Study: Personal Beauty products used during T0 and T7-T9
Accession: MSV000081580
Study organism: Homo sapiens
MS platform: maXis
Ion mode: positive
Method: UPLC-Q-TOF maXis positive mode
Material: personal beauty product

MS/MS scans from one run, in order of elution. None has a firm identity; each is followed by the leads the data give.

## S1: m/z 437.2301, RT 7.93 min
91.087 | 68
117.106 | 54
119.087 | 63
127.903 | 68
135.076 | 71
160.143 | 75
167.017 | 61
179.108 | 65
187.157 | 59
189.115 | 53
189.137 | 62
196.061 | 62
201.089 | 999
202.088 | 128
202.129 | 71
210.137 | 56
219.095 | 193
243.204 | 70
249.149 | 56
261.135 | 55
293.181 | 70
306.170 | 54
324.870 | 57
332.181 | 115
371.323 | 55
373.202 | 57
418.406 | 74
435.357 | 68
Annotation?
Fragments with one fitting formula: 160.143 C7H18N3O+, 91.087 C3H11N2O+. Formula: undetermined. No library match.

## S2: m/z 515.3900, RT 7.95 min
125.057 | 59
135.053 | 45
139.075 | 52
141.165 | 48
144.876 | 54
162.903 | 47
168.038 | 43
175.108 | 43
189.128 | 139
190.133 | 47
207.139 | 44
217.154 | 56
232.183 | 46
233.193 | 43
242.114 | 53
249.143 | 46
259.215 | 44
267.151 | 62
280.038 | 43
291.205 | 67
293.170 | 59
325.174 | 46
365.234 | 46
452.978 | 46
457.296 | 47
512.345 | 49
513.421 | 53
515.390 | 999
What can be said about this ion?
Fragments with one fitting formula: 141.165 C10H21+. Formula: undetermined. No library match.

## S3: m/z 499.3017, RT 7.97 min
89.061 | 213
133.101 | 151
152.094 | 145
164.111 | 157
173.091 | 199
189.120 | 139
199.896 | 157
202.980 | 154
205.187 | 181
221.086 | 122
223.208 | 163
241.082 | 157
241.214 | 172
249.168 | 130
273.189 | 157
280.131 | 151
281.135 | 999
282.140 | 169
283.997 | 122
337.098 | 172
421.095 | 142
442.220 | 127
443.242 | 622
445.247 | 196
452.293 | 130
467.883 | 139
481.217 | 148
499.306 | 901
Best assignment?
Fragments with one fitting formula: 133.101 C10H13+, 89.061 C4H9O2+. Commonly read as 89.061 (polyethylene glycol unit), though other structures fit. Formula: undetermined. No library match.

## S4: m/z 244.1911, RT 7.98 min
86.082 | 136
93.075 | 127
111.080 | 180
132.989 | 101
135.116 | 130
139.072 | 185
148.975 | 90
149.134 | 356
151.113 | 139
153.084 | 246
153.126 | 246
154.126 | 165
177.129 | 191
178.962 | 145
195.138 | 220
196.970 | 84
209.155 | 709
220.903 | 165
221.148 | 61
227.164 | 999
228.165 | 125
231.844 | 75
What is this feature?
Likely Methyl dihydrojasmonate, CCCCCC1C(=O)CCC1CC(=O)OC or a close isomer (C13H22O3, [M+NH4]+).
Chance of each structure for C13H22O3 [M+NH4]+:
  Methyl dihydrojasmonate, CCCCCC1C(=O)CCC1CC(=O)OC (0.35)
  methyl 2-(3-oxo-1-pentylcyclopentyl)acetate, CCCCCC1(CC(=O)OC)CCC(=O)C1 (0.04)
  methyl 2-(5-tert-butyl-2-oxocyclohexyl)acetate, COC(=O)CC1CC(C(C)(C)C)CCC1=O (0.03)
  methyl (3S)-3-[(1S)-2-oxocyclopentyl]heptanoate, CCCCC(CC(=O)OC)C1CCCC1=O (0.03)
  something else (0.55)
Peak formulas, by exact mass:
  111.080: C7H11O+
  135.116: C10H15+
  149.134: C11H17+ (loss of C2H9NO3)
  151.113: C10H15O+ (loss of C3H11NO2)
  153.126: C10H17O+ (loss of C3H9NO2)
  195.138: C12H19O2+ (loss of CH7NO)
  209.155: C13H21O2+ (loss of H2O + NH3)
  227.164: C13H23O3+ (loss of NH3)

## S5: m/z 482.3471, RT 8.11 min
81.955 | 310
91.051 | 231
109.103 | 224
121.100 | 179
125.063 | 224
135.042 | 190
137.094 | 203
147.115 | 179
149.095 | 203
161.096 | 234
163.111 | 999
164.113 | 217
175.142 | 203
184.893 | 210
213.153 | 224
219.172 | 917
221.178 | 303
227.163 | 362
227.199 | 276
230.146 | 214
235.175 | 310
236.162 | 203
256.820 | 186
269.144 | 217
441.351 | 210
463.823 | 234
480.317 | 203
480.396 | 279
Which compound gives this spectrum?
Formula: undetermined. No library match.

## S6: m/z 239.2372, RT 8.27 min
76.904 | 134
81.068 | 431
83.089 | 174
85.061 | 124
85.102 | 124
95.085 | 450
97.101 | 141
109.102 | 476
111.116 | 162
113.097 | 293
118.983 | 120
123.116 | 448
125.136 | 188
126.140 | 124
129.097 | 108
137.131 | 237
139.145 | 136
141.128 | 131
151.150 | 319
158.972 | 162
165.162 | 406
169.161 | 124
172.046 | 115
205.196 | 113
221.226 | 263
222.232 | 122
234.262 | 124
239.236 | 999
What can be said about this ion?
The ion is C16H31O+.

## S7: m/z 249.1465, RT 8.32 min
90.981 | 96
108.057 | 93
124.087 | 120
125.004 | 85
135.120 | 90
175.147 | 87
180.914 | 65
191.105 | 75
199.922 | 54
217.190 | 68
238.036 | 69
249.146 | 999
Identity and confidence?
The ion is C13H22NaO3+. Another ion of the same compound would help confirm this.

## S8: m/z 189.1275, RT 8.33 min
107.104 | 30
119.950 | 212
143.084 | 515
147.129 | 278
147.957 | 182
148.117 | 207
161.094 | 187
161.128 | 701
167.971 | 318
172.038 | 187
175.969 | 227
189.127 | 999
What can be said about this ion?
Best ion formula, uncertain: C13H17O+. May be an in-source fragment. Much of the strong signal is not assigned to this ion.

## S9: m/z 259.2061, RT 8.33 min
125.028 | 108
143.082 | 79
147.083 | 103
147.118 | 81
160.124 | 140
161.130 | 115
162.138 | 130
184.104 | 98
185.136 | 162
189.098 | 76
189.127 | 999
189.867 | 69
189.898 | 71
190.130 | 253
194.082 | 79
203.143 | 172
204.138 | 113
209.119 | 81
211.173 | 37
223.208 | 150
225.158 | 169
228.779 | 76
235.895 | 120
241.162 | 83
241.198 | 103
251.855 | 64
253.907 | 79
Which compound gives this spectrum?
C18H27O+; most likely C18H26O as [M+H]+. No structure assigned.

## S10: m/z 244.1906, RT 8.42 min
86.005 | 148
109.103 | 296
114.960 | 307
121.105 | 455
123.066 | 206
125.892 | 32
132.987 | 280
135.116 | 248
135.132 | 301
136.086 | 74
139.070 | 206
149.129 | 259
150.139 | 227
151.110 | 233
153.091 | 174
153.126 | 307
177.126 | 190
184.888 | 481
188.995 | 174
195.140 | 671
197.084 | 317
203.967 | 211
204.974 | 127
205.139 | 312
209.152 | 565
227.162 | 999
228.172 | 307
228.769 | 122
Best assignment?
Best ion formula, uncertain: C13H26NO3+. Much of the strong signal is not assigned to this ion.

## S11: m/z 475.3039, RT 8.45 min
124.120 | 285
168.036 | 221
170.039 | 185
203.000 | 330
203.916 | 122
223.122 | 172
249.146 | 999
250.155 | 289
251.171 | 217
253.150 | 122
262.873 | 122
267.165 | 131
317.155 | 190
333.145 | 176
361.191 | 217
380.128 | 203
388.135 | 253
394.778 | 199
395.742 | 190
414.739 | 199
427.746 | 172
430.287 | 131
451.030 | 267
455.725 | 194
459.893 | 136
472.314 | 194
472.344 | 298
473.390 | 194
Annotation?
The ion is C26H44NaO6+. Another ion of the same compound would help confirm this. Much of the strong signal is not assigned to this ion.

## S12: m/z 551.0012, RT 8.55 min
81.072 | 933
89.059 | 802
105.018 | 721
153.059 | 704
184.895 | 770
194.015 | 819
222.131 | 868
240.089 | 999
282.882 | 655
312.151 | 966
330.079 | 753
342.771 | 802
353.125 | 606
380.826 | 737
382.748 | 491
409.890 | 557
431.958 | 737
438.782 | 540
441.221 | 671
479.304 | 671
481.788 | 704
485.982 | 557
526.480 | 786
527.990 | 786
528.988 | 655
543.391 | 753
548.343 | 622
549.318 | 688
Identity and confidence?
Fragments with one fitting formula: 105.018 C3H5O4+, 89.059 C4H9O2+. Commonly read as 89.059 (polyethylene glycol unit), though other structures fit. Formula: undetermined. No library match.

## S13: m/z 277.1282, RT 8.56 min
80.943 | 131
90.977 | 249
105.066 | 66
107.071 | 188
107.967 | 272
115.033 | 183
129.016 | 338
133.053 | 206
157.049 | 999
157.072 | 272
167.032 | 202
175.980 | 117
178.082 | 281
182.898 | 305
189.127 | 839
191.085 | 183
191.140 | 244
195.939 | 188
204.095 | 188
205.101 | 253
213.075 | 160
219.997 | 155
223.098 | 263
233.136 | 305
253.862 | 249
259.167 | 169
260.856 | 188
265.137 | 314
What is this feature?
Tentatively Triethyl citrate, CCOC(=O)CC(O)(CC(=O)OCC)C(=O)OCC (C12H20O7, [M+H]+). Much of the strong signal is not assigned to this ion.

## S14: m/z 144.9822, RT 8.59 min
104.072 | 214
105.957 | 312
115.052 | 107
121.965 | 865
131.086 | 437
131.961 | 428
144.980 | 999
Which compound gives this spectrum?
Reads as inorganic or metal-containing ion.

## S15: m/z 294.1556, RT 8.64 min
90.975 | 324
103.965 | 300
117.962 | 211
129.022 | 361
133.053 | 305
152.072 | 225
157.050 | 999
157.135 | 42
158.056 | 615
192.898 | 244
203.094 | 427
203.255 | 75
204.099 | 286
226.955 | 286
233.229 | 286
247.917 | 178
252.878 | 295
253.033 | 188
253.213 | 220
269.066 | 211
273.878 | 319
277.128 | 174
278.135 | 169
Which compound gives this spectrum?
Best ion formula, uncertain: C12H24NO7+. Much of the strong signal is not assigned to this ion.

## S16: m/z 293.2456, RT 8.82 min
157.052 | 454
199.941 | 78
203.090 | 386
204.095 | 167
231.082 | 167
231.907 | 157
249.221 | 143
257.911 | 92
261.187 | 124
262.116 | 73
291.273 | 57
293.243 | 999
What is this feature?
The ion is C17H34NaO2+. Another ion of the same compound would help confirm this.

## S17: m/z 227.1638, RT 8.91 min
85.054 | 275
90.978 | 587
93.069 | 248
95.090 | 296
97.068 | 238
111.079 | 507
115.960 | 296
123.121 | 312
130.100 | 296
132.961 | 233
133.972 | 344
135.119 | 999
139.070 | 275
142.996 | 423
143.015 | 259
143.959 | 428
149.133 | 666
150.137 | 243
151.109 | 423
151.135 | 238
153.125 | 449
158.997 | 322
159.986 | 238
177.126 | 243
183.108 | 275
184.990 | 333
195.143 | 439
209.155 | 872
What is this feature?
The ion is C13H23O3+. Much of the strong signal is not assigned to this ion.

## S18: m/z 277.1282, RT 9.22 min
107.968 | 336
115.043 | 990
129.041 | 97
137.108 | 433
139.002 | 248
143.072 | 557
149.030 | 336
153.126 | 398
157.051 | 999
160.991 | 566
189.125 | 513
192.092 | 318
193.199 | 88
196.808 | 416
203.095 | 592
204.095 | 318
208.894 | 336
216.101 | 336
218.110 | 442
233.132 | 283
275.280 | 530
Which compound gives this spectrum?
Tentatively Triethyl citrate, CCOC(=O)CC(O)(CC(=O)OCC)C(=O)OCC (C12H20O7, [M+H]+). Much of the strong signal is not assigned to this ion.

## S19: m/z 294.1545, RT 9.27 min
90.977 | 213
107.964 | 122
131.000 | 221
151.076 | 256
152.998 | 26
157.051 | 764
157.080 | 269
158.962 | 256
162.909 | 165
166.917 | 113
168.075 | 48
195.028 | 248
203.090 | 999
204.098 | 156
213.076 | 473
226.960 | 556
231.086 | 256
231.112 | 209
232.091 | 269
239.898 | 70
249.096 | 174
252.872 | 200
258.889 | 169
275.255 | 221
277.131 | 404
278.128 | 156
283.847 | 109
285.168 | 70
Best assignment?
Best ion formula, uncertain: C12H24NO7+. Another ion of the same compound would help confirm this.

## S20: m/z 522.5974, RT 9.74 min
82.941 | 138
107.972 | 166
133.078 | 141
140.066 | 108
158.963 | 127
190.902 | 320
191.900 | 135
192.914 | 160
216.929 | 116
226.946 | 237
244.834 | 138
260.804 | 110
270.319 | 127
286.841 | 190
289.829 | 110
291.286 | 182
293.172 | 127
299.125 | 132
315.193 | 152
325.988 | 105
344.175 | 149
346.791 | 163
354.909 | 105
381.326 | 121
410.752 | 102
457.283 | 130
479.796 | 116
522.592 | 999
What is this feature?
Best ion formula, uncertain: C36H76N+. This scan alone may not settle the call. Much of the strong signal is not assigned to this ion.

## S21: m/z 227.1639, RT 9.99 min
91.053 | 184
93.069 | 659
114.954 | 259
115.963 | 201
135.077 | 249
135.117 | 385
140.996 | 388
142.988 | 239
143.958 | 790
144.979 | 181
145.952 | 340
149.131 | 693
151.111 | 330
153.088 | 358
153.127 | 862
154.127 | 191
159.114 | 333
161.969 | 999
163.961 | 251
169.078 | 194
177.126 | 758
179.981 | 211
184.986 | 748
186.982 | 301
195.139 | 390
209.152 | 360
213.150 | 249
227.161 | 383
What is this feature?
Best ion formula, uncertain: C13H23O3+. Much of the strong signal is not assigned to this ion.
